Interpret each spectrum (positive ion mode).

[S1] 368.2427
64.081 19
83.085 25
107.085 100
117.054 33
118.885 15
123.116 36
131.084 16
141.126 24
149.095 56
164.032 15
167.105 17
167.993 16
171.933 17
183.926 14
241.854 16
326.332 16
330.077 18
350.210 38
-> Tentative composition C20H34NO5+. RT = 17.6 min

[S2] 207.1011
91.054 1
99.007 1
105.069 3
109.064 1
119.085 5 C9H11+ loss of C3H4O3
123.080 1
133.101 4
143.085 2
147.080 10 C10H11O+ loss of C2H4O2
147.116 1
149.023 6 C8H5O3+ loss of C4H10
151.075 2
161.096 9 C11H13O+ loss of CH2O2
162.104 1
165.091 3
189.091 100 C12H13O2+ loss of H2O
192.093 1
207.101 15 precursor
-> Ion C12H15O3+, likely [M+H]+ of C12H14O3; structure open. A better scan would help confirm this. RT = 15.3 min

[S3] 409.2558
95.085 1
109.101 1
121.101 1
199.057 100 C7H12NaO5+
201.073 20 C7H14NaO5+
391.260 1
409.256 93 precursor
-> Tentative composition C21H38NaO6+. This ion alone may not settle the call. RT = 18.4 min

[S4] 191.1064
93.070 2 C7H9+ loss of C5H6O2
107.085 4 C8H11+ loss of C4H4O2
119.085 2 C9H11+ loss of C3H4O2
121.065 2 C8H9O+ loss of C4H6O
121.101 3 C9H13+ loss of C3H2O2
131.085 2 C10H11+ loss of C2H4O2
134.072 1 C9H10O+•
135.080 2 C9H11O+ loss of C3H4O
135.117 2 C10H15+ loss of C2O2
145.101 3 C11H13+ loss of CH2O2
149.095 2 C10H13O+ loss of C2H2O
159.117 5
161.132 8
162.067 7 C10H10O2+•
163.112 6 C11H15O+ loss of CO
173.097 1 C12H13O+ loss of H2O
176.120 3
191.106 100 precursor
-> The ion is C12H15O2+. RT = 15.8 min

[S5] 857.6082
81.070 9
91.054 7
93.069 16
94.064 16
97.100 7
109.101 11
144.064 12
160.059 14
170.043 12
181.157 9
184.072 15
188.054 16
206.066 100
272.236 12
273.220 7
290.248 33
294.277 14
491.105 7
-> Tentative composition C54H82NO7+. RT = 20.4 min

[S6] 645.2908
257.128 6 C15H17N2O2+
439.211 7
455.242 11
485.219 11 C30H31NO5+•
497.259 18
499.232 23 C29H31N4O4+
500.245 6
512.239 6
513.250 9
528.273 19 C33H38NO5+
541.237 54
571.254 13 C32H35N4O6+ loss of C3H6O2
572.262 99 C34H38NO7+ loss of CH3N3O
583.290 7 C34H39N4O5+ loss of CH2O3
585.270 19 C33H37N4O6+ loss of C2H4O2
599.287 25 C34H39N4O6+ loss of CH2O2
601.302 100 C34H41N4O6+ loss of CO2
645.291 60 precursor
-> Ion C35H41N4O8+, likely [M+H]+ of C35H40N4O8; structure open. Likely class: Tetrapyrroles and derivatives. RT = 11.2 min

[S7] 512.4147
53.070 5
69.070 9 C5H9+
89.059 100 C4H9O2+
97.101 15 C7H13+
103.056 5
111.116 20 C8H15+
133.086 86 C6H13O3+
141.108 5
177.112 25 C8H17O4+
195.122 7 C8H19O5+
229.888 6
239.148 9 C10H23O6+
277.068 6
283.175 38 C12H27O7+
299.045 5
301.350 5
332.393 6
407.764 6
-> Ion C26H58NO8+, likely [M+NH4]+ of C26H54O8; structure open. RT = 14.4 min.
Structure candidates for C26H54O8 [M+NH4]+, most likely first: CCCCCCCCCCCCC(O)COCCOCCOCCOCCOCCOCCO: 0.05; Dodecylheptaglycol, CCCCCCCCCCCCOCCOCCOCCOCCOCCOCCOCCO: 0.05; none of these: 0.90

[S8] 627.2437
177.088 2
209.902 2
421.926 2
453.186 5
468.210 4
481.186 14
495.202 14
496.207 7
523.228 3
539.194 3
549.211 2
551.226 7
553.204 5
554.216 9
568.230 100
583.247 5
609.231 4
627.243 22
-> Losses from the precursor: C5H8O4 to 495.202, C6H10O4 to 481.186. Formula: undetermined. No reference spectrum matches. RT = 19.3 min

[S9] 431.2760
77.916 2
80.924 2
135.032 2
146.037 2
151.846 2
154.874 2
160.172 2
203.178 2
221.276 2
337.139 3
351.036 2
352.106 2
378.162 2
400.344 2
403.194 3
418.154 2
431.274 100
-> Tentative composition C24H40NaO5+. This ion alone may not settle the call. RT = 21.2 min

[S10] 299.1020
120.044 13 C7H6NO+
138.055 5 C7H8NO2+
160.112 37
164.034 7 C8H6NO3+
171.091 5 C11H11N2+
182.045 5 C8H8NO4+
184.100 5
185.107 8 C12H13N2+
188.107 12
198.078 5
199.087 11 C12H11N2O+
199.123 16 C13H15N2+ loss of C3O4
212.094 16 C13H12N2O+•
227.118 100 C14H15N2O+ loss of C2O3
255.112 29 C15H15N2O2+ loss of CO2
271.108 16 C15H15N2O3+ loss of CO
281.153 7
299.102 25 precursor
-> Tentative composition C16H15N2O4+. RT = 12.5 min

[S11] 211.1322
81.069 4
105.069 3
109.064 8 C7H9O+
119.085 3
123.080 33 C8H11O+ loss of C4H8O2
123.116 5 C9H15+ loss of C3H4O3
133.101 7 C10H13+ loss of C2H6O3
151.111 100 C10H15O+ loss of C2H4O2
155.085 11
157.100 3
165.127 8 C11H17O+ loss of CH2O2
169.100 13
179.106 13 C11H15O2+ loss of CH4O
182.108 3
183.116 10
193.100 2
193.121 4
196.124 4
-> Ion C12H19O3+, likely [M+H]+ of C12H18O3; structure open. RT = 13.6 min.
Structure candidates for C12H18O3 [M+H]+, most likely first: Jasmonic acid, CCC=CCC1C(=O)CCC1CC(=O)O: 0.21; CCCc1oc(CCC(=O)O)c(C)c1C (in silico): 0.09; none of these: 0.70

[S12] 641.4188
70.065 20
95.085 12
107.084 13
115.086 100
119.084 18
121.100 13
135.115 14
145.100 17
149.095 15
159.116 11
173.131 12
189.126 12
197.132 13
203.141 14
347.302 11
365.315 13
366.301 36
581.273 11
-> By mass alone: 115.086 C5H11N2O+, 70.065 C4H8N+. Formula: undetermined. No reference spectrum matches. RT = 20.0 min

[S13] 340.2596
96.081 10 C6H10N+
113.107 5 C6H13N2+
114.091 18 C6H12NO+
115.075 1
115.094 1
208.181 2
209.165 60 C12H21N2O+
210.149 1
210.168 6
226.192 10 C12H24N3O+
227.176 33 C12H23N2O2+
228.159 3
228.179 4
322.249 100
323.253 17
340.260 70 precursor
-> The ion is C18H34N3O3+. Likely class: Lactams. RT = 5.3 min

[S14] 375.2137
119.085 2 C9H11+
133.101 3 C10H13+
145.101 2 C11H13+
149.096 2 C10H13O+
157.004 2
157.101 3 C12H13+
159.116 2 C12H15+
183.116 2 C14H15+
185.093 5 C11H14NaO+
201.126 2
211.111 2
233.076 2
257.954 2
273.145 3 C15H22NaO3+
306.249 2
319.117 2
343.224 3
375.213 100 precursor
-> Ion C20H32NaO5+, likely [M+Na]+ of C20H32O5; structure open. RT = 17.4 min

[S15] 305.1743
105.033 100 C7H5O+
145.100 25
151.112 43 C10H15O+
159.043 26
161.096 35 C11H13O+
175.110 21
181.086 38 C10H13O3+
187.110 24
193.084 20
195.100 29
203.105 23
219.136 29
245.115 23
245.152 42 C16H21O2+ loss of C2H4O2
259.168 33 C17H23O2+ loss of CH2O2
263.162 21
287.163 24 C18H23O3+ loss of H2O
287.198 24
-> The ion is C18H25O4+. A better scan would help confirm this. RT = 14.6 min

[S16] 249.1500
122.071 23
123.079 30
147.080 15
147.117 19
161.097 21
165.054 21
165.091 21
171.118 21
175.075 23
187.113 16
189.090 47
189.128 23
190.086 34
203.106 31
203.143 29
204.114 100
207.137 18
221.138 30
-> Losses from the precursor: C2H4O2 to 189.128. By mass alone: 147.117 C11H15+. Formula: undetermined. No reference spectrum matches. RT = 25.2 min

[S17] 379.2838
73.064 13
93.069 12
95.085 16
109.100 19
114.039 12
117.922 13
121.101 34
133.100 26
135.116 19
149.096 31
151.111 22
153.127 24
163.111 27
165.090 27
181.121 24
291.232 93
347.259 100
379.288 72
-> By mass alone: 153.127 C10H17O+, 151.111 C10H15O+, 149.096 C10H13O+, 135.116 C10H15+, 121.101 C9H13+, 109.100 C8H13+, 95.085 C7H11+, 73.064 C4H9O+. Formula: undetermined. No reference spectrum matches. RT = 20.3 min

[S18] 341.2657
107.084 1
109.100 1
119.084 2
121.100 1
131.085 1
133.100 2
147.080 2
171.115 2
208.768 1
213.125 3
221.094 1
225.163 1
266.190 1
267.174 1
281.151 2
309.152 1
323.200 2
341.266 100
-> The ion is C18H38NaO4+. This ion alone may not settle the call. RT = 19.2 min

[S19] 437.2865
81.069 2 C6H9+
93.070 2 C7H9+
95.085 5 C7H11+
107.085 3 C8H11+
109.101 4 C8H13+
119.085 2 C9H11+
121.101 4 C9H13+
131.085 3 C10H11+
139.075 3 C8H11O2+
143.085 4 C11H11+
145.100 4 C11H13+
159.116 3 C12H15+
195.117 2 C15H15+
311.182 35 C15H28NaO5+
333.202 5 C18H30NaO4+
397.664 3
419.276 9 C23H40NaO5+ loss of H2O
437.286 100 precursor
-> Ion C23H42NaO6+, likely [M+Na]+ of C23H42O6; structure open. A better scan would help confirm this. RT = 19.4 min.
Structure candidates for C23H42O6 [M+Na]+, most likely first: CC(C)CC1OC(=O)C(C)C(O)C(C)C(O)C(C)CC(C)C(=O)C(C)C(O)C1C: 0.09; CCC1OC(=O)C(C)C(C)C(C)C(C)C(C)(O)CC(C)C(=O)C(C)C(O)C1(C)O: 0.05; CCC(C)C1OC(=O)C(C)C(O)C(C)C(O)C(C)CC(C)C(=O)C(C)C(O)C1C: 0.03; none of these: 0.83

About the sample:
Source given for the study: environmental samples
Instrument: Q Exactive
Preparation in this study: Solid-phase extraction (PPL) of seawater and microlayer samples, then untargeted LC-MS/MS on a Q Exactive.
Setting: seaspray mesocosm
Material: dissolved organic matter
Extract: solid-phase extraction (PPL)
Dataset: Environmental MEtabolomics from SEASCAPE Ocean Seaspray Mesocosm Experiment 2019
